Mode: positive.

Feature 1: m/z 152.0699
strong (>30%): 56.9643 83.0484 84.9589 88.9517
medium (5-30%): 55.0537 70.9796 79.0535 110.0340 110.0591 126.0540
Tentative composition C8H10NO2+. Some main peaks are unassigned, so the spectrum may be mixed. Eluted at 6.7 min.

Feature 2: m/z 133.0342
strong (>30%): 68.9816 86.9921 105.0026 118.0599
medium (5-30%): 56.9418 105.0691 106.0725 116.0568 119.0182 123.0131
Likely magnesium adduct ion: MgC3H9O4+. Estimated probability 0.69. Eluted at 6.7 min.

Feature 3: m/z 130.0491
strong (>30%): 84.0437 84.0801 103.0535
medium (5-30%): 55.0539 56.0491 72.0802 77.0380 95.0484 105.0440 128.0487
Ion formula C5H8NO3+; adduct and structure open. Eluted at 6.7 min.

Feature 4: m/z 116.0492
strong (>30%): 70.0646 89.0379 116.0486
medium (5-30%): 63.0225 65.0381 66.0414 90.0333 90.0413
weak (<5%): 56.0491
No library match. No confident formula. Mass differences fit HCN to 89.0379. Small ions: 90.0333 C6H4N+, 89.0379 C7H5+, 63.0225 C5H3+. Eluted at 6.7 min.

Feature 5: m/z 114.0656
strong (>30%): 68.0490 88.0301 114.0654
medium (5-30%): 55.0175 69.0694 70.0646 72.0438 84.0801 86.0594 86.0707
Tentative composition C4H8N3O+. Eluted at 6.7 min.

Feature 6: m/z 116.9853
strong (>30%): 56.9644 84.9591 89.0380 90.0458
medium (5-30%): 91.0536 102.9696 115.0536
Reads as inorganic or metal-containing ion. A better scan would help confirm this. Estimated probability 0.78. Eluted at 6.7 min.

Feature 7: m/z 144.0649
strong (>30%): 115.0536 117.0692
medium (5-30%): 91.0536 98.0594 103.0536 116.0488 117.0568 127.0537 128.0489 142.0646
Ion formula C6H10NO3+; adduct and structure open. A better scan would help confirm this. Eluted at 6.7 min.

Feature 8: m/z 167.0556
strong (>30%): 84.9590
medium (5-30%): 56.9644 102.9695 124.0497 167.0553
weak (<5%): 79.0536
Tentative composition C6H7N4O2+. The call may need more than this one scan. Some main peaks are unassigned, so the spectrum may be mixed. Eluted at 6.7 min.

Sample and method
Source: Homo sapiens
Mass spectrometer: Orbitrap Fusion Lumos
Study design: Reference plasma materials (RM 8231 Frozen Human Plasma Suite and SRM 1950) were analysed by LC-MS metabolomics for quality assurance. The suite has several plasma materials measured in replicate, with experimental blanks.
Extract: cold ethanol protein precipitation
Method: C18 HSS T3, positive mode
Group: suite 2 material C
Material: plasma (NIST RM 8231 suite)
Title: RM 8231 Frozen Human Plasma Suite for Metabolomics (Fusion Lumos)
